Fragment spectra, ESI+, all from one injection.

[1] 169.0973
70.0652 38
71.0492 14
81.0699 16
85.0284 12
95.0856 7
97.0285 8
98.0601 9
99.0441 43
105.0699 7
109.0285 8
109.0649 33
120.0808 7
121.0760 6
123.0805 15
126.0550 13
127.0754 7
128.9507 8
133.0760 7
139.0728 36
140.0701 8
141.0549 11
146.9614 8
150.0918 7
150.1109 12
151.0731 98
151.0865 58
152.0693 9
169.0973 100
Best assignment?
Ion formula probably C8H13N2O2+. Estimated probability 0.78. Retention 0.5 min.
Assigned peaks: 70.0652 C4H8N+ loss of C4H5NO2 | 71.0492 C4H7O+ loss of C4H6N2O | 81.0699 C6H9+ loss of C2H4N2O2 | 85.0284 C4H5O2+ loss of C4H8N2 | 95.0856 C7H11+ loss of CH2N2O2 | 97.0285 C5H5O2+ loss of C3H8N2 | 98.0601 C5H8NO+ loss of C3H5NO | 99.0441 C5H7O2+ loss of C3H6N2 | 109.0285 C6H5O2+ loss of C2H8N2 | 109.0649 C7H9O+ loss of CH4N2O | 121.0760 C7H9N2+ loss of CH4O2 | 126.0550 C6H8NO2+ loss of C2H5N | 127.0754 C7H11O2+ loss of CH2N2 | 133.0760 C8H9N2+ loss of 2 H2O | 140.0701 C7H10NO2+ loss of CH3N | 151.0865 C8H11N2O+ loss of H2O | 169.0973 precursor

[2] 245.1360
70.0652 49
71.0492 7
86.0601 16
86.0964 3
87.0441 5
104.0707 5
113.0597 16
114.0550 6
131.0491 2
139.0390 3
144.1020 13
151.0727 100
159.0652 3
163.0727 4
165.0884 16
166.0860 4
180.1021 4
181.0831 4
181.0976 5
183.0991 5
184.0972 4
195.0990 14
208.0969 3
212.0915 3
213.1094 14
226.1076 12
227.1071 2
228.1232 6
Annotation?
Ion formula probably C8H17N6O3+. A better scan would help confirm this. Estimated probability 0.63. Retention 0.5 min.
Assigned peaks: 70.0652 C4H8N+ loss of C4H9N5O3 | 71.0492 C4H7O+ loss of C4H10N6O2 | 86.0601 C4H8NO+ loss of C4H9N5O2 | 87.0441 C4H7O2+ loss of C4H10N6O | 104.0707 C4H10NO2+ loss of C4H7N5O | 114.0550 C5H8NO2+ loss of C3H9N5O | 163.0727 C6H7N6+ loss of C2H10O3 | 165.0884 C6H9N6+ loss of C2H8O3 | 183.0991 C6H11N6O+ loss of C2H6O2 | 195.0990 C7H11N6O+ loss of CH6O2 | 213.1094 C7H13N6O2+ loss of CH4O
Possible structures for C8H16N6O3 [M+H]+ (probability): COCNc1nc(NCO)nc(NCOC)n1 (21%) | COCN(COC)c1nc(N)nc(NCO)n1 (10%) | other (69%)

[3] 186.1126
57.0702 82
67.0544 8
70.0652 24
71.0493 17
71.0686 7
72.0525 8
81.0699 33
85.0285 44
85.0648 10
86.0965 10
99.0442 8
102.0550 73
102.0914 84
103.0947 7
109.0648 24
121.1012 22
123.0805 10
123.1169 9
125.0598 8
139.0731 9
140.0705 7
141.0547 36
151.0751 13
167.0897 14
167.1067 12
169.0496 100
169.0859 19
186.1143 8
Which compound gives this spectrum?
Likely formula C9H15NO3 ([M+H]+, ion C9H16NO3+). A better scan would help confirm this. Estimated probability 0.89. Retention 0.5 min.
Assigned peaks: 57.0702 C4H9+ loss of C5H7NO3 | 67.0544 C5H7+ loss of C4H9NO3 | 70.0652 C4H8N+ loss of C5H8O3 | 71.0493 C4H7O+ loss of C5H9NO2 | 81.0699 C6H9+ loss of C3H7NO3 | 85.0285 C4H5O2+ loss of C5H11NO | 85.0648 C5H9O+ loss of C4H7NO2 | 86.0965 C5H12N+ loss of C4H4O3 | 99.0442 C5H7O2+ loss of C4H9NO | 102.0550 C4H8NO2+ loss of C5H8O | 102.0914 C5H12NO+ loss of C4H4O2 | 109.0648 C7H9O+ loss of C2H7NO2 | 123.0805 C8H11O+ loss of CH5NO2 | 125.0598 C7H9O2+ loss of C2H7NO | 140.0705 C7H10NO2+ loss of C2H6O | 141.0547 C7H9O3+ loss of C2H7N | 151.0751 C9H11O2+ loss of H2O + NH3 | 169.0859 C9H13O3+ loss of NH3 | 186.1143 precursor

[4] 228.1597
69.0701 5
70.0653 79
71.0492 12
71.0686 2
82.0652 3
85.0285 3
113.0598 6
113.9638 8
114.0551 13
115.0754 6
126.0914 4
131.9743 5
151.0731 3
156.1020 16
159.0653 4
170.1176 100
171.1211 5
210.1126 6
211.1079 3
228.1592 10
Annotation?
Likely formula C12H21NO3 ([M+H]+, ion C12H22NO3+). Estimated probability 0.82. Retention 0.5 min.
Assigned peaks: 69.0701 C5H9+ loss of C7H13NO3 | 70.0653 C4H8N+ loss of C8H14O3 | 71.0492 C4H7O+ loss of C8H15NO2 | 113.0598 C6H9O2+ loss of C6H13NO | 114.0551 C5H8NO2+ loss of C7H14O | 115.0754 C6H11O2+ loss of C6H11NO | 126.0914 C7H12NO+ loss of C5H10O2 | 156.1020 C8H14NO2+ loss of C4H8O | 170.1176 C9H16NO2+ loss of C3H6O | 228.1592 precursor

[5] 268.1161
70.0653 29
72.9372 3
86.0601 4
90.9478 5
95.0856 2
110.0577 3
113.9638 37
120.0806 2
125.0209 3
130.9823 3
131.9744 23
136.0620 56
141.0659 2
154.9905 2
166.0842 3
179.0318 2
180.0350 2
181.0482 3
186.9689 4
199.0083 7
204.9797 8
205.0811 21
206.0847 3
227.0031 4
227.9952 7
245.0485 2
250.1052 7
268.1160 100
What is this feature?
Ion formula C11H19NNaO5+; adduct and structure open. This ion alone may not settle the call. Retention 0.5 min.

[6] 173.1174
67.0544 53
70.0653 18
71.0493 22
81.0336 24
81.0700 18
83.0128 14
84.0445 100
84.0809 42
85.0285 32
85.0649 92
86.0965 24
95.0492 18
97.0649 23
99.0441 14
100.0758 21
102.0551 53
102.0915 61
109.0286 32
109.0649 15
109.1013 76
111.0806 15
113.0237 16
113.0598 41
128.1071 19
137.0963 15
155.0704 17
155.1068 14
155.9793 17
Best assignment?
Mass differences fit H2O to 155.1068, 2 H2O to 137.0963, CH2O2 + H2O to 109.1013. Small ions: 155.1068 C9H15O2+, 128.1071 C7H14NO+, 113.0598 C6H9O2+, 111.0806 C7H11O+, 109.1013 C8H13+, 102.0915 C5H12NO+, 102.0551 C4H8NO2+, 100.0758 C5H10NO+, 99.0441 C5H7O2+, 97.0649 C6H9O+, 85.0649 C5H9O+, 85.0285 C4H5O2+, 81.0700 C6H9+, 71.0493 C4H7O+, 67.0544 C5H7+. Retention 0.5 min.

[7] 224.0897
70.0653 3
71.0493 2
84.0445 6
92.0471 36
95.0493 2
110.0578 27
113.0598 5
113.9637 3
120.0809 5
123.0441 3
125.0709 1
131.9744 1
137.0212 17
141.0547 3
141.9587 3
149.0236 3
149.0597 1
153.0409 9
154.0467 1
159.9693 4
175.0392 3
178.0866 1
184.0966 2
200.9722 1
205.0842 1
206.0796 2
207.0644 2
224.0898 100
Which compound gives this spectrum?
Ion formula probably C9H15NNaO4+. This ion alone may not settle the call. Estimated probability 0.73. Retention 0.5 min.
Assigned peaks: 70.0653 C4H8N+ loss of C5H7NaO4 | 71.0493 C4H7O+ loss of C5H8NNaO3 | 84.0445 C4H6NO+ loss of C5H9NaO3 | 92.0471 C4H7NNa+ loss of C5H8O4 | 95.0493 C6H7O+ loss of C3H8NNaO3 | 110.0578 C4H9NNaO+ loss of C5H6O3 | 113.0598 C6H9O2+ loss of C3H6NNaO2 | 120.0809 C8H10N+ loss of CH5NaO4 | 123.0441 C7H7O2+ loss of C2H8NNaO2 | 137.0212 C5H6NaO3+ loss of C4H9NO | 141.0547 C7H9O3+ loss of C2H6NNaO | 184.0966 C9H14NO3+ loss of HNaO | 206.0796 C9H13NNaO3+ loss of H2O | 224.0898 precursor

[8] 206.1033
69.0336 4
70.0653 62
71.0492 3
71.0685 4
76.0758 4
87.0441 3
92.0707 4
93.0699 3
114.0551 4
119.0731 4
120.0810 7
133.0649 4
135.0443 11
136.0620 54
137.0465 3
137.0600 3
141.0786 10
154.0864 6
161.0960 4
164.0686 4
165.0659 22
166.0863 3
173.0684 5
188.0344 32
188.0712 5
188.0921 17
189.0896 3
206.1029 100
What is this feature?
Mass differences fit H2O to 188.0921. Small ions: 154.0864 C8H12NO2+, 137.0600 C8H9O2+, 136.0620 C5H6N5+, 114.0551 C5H8NO2+, 92.0707 C3H10NO2+, 76.0758 C3H10NO+, 70.0653 C4H8N+, 69.0336 C4H5O+. Often a marker: 136.0620 (protonated adenine), 70.0653 (proline immonium); isomers are possible. Retention 0.5 min.

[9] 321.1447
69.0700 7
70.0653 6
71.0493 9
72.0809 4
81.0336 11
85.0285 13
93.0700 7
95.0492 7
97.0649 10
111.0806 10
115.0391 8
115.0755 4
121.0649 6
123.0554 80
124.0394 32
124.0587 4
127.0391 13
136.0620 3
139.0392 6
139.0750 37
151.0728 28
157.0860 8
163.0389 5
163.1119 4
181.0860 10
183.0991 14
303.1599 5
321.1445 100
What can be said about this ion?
Formula candidates: C16H21N2O5+ 0.49. Small ions: 163.1119 C11H15O+, 157.0860 C8H13O3+, 139.0392 C7H7O3+, 127.0391 C6H7O3+, 124.0394 C6H6NO2+, 123.0554 C6H7N2O+, 121.0649 C8H9O+, 115.0391 C5H7O3+, 111.0806 C7H11O+, 97.0649 C6H9O+, 95.0492 C6H7O+, 93.0700 C7H9+, 85.0285 C4H5O2+, 81.0336 C5H5O+, 72.0809 C4H10N+, 71.0493 C4H7O+, 70.0653 C4H8N+, 69.0700 C5H9+. Retention 0.5 min.

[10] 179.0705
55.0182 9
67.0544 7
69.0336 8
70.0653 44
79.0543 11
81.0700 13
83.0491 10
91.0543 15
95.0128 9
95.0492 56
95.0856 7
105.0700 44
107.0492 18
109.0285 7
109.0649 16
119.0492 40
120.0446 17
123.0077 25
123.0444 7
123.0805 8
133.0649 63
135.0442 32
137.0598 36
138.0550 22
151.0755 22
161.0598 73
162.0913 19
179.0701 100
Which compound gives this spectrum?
Mass differences fit H2O to 161.0598, CH2O2 to 133.0649, C2H4O2 to 119.0492, C2H2O3 to 105.0700. Small ions: 151.0755 C9H11O2+, 138.0550 C7H8NO2+, 137.0598 C8H9O2+, 123.0805 C8H11O+, 123.0444 C7H7O2+, 109.0649 C7H9O+, 109.0285 C6H5O2+, 107.0492 C7H7O+, 105.0700 C8H9+, 95.0492 C6H7O+, 95.0128 C5H3O2+, 91.0543 C7H7+, 83.0491 C5H7O+, 81.0700 C6H9+, 79.0543 C6H7+, 70.0653 C4H8N+, 69.0336 C4H5O+, 67.0544 C5H7+, 55.0182 C3H3O+. Often a marker: 91.0543 (benzyl or tropylium), 70.0653 (proline immonium); isomers are possible. Retention 0.5 min.

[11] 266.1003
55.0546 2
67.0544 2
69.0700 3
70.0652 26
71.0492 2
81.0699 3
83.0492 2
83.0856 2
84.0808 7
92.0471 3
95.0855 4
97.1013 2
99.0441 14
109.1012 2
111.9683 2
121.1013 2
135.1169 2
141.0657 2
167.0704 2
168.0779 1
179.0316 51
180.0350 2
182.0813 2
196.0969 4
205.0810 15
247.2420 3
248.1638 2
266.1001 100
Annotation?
Formula candidates: C11H17NNaO5+ 0.09. Small ions: 99.0441 C5H7O2+, 95.0855 C7H11+, 84.0808 C5H10N+, 81.0699 C6H9+, 70.0652 C4H8N+, 69.0700 C5H9+. Often a marker: 70.0652 (proline immonium); isomers are possible. Retention 0.6 min.

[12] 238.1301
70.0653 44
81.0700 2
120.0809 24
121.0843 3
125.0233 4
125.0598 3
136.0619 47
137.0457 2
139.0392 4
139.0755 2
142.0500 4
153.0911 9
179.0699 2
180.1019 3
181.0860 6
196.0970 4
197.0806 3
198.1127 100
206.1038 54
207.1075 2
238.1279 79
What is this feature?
Mass differences fit CH4O to 206.1038. Small ions: 136.0619 C5H6N5+, 120.0809 C8H10N+, 70.0653 C4H8N+. Often a marker: 136.0619 (protonated adenine), 120.0809 (phenylalanine immonium), 70.0653 (proline immonium); isomers are possible. Retention 0.6 min.

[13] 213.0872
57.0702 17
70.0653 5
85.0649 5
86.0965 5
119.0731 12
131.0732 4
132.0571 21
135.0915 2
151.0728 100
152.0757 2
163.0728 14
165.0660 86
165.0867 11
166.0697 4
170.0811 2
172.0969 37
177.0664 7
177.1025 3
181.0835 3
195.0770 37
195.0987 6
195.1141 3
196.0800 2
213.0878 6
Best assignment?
Tentatively NC(CO)C(O)c1ccc([N+](=O)[O-])cc1 (C9H12N2O4, [M+H]+). Retention 0.6 min.

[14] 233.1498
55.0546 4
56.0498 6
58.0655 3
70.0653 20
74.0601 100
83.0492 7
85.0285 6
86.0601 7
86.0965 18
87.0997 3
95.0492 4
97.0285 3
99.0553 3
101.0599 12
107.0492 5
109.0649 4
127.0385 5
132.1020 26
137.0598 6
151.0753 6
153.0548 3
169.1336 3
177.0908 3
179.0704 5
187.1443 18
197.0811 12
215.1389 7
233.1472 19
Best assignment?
Likely formula C10H20N2O4 ([M+H]+, ion C10H21N2O4+). Likely class: Carboxylic acids and derivatives. Estimated probability 0.91. Retention 0.6 min.
Assigned peaks: 56.0498 C3H6N+ loss of C7H15NO4 | 70.0653 C4H8N+ loss of C6H13NO4 | 74.0601 C3H8NO+ loss of C7H13NO3 | 83.0492 C5H7O+ loss of C5H14N2O3 | 85.0285 C4H5O2+ loss of C6H16N2O2 | 86.0601 C4H8NO+ loss of C6H13NO3 | 86.0965 C5H12N+ loss of C5H9NO4 | 101.0599 C5H9O2+ loss of C5H12N2O2 | 107.0492 C7H7O+ loss of C3H14N2O3 | 109.0649 C7H9O+ loss of C3H12N2O3 | 127.0385 C6H7O3+ loss of C4H14N2O | 132.1020 C6H14NO2+ loss of C4H7NO2 | 137.0598 C8H9O2+ loss of C2H12N2O2 | 151.0753 C9H11O2+ loss of CH10N2O2 | 187.1443 C9H19N2O2+ loss of CH2O2 | 215.1389 C10H19N2O3+ loss of H2O | 233.1472 precursor
Possible structures for C10H20N2O4 [M+H]+ (probability): Threonylleucine, CC(C)CC(NC(=O)C(N)C(C)O)C(=O)O (30%) | Thr-Ile, CCC(C)C(NC(=O)C(N)C(C)O)C(=O)O (10%) | other (60%)

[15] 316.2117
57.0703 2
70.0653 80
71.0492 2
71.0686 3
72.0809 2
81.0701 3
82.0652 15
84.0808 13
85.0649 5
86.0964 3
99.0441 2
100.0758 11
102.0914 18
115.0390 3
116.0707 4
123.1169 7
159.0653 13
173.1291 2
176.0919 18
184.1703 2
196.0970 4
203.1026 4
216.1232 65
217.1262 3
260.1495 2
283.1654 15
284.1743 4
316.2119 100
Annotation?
Likely formula C16H29NO5 ([M+H]+, ion C16H30NO5+). Estimated probability 0.75. Retention 0.6 min.
Assigned peaks: 70.0653 C4H8N+ | 82.0652 C5H8N+ | 84.0808 C5H10N+ | 85.0649 C5H9O+ | 100.0758 C5H10NO+ | 102.0914 C5H12NO+ | 115.0390 C5H7O3+ | 116.0707 C5H10NO2+ | 123.1169 C9H15+ loss of C7H15NO5 | 159.0653 C7H11O4+ loss of C9H19NO | 176.0919 C7H14NO4+ loss of C9H16O | 216.1232 C10H18NO4+ loss of C6H12O | 316.2119 precursor
Possible structures for C16H29NO5 [M+H]+ (probability): COC(=O)CCC(=O)OCCN1C(C)(C)CC(O)CC1(C)C (38%) | C=C(CC(=O)OC)OOCCN1C(C)(C)CC(O)CC1(C)C (18%) | other (44%)

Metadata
Organism listed for the study: Alternaria
Instrument: Q Exactive
Time: 3 weeks
Extract: ethyl acetate
Material: fungal culture extract
Method: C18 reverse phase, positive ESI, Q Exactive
Project: Chemical and Genetic Fungal Diversity
